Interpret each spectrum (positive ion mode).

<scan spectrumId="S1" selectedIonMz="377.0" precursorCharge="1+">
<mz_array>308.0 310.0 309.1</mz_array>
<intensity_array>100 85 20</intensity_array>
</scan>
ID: Best ion formula, uncertain: C15H17Cl3N3O2+. The selected precursor is its M+1 isotope peak. Observed at 0.1 min. Energy setting: 35.

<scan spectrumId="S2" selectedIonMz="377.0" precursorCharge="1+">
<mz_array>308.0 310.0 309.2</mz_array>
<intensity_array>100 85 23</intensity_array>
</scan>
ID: Best ion formula, uncertain: C15H17Cl3N3O2+. The selected precursor is its M+1 isotope peak. Observed at 0.8 min. Energy setting: 35.

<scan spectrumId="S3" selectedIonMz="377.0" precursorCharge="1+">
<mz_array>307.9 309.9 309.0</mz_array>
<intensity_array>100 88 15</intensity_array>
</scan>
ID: Best ion formula, uncertain: C15H17Cl3N3O2+. The selected precursor is its M+1 isotope peak. Observed at 1.5 min. Energy setting: 35.

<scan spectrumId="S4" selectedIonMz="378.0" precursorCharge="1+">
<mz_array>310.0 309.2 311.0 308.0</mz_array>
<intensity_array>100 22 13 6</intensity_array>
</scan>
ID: Best ion formula, uncertain: C15H17Cl3N3O2+. The selected precursor is its M+2 isotope peak. Observed at 1.8 min. Energy setting: 35.

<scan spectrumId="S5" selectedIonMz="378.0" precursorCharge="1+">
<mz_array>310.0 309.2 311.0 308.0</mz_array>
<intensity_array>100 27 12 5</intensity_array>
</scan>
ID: Best ion formula, uncertain: C15H17Cl3N3O2+. The selected precursor is its M+2 isotope peak. Observed at 3.0 min. Energy setting: 35.

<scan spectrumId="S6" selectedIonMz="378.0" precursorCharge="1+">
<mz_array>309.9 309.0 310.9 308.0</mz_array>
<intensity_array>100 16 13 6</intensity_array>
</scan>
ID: Best ion formula, uncertain: C15H17Cl3N3O2+. The selected precursor is its M+2 isotope peak. Observed at 4.1 min. Energy setting: 35.

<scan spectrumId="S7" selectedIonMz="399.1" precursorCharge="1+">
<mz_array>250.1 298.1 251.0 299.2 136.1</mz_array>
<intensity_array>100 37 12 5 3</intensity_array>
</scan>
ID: Tentatively S-adenosyl-L-methionine, C[S+](CCC(N)C(=O)O)CC1OC(n2cnc3c(N)ncnc32)C(O)C1O (C15H23N6O5S, [M]+). A better scan would help confirm this. Observed at 5.9 min. Energy setting: 35.
Ranked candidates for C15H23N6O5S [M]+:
0.64 S-adenosyl-L-methionine, C[S+](CCC(N)C(=O)O)CC1OC(n2cnc3c(N)ncnc32)C(O)C1O
0.04 C[S+](CCC(N)C(=O)O)C(O)C1OC(n2cnc3c(N)ncnc32)CC1O
0.32 none of these

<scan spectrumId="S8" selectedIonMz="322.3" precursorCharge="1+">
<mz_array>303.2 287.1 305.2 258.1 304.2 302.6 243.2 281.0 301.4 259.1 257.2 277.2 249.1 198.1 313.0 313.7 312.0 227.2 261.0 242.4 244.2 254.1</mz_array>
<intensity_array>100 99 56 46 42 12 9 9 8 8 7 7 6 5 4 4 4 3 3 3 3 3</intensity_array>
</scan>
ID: Best ion formula, uncertain: C17H40NO4+. The call may need more than this one scan. Observed at 6.9 min. Energy setting: 35.

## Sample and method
Species named by the depositors: Lotus japonicus
Instrument: LTQ-FT (Thermo Fisher Scientific)
Sample metadata: ecotype: MG-20; tissue: leaf; organism: Lotus japonicus
Title: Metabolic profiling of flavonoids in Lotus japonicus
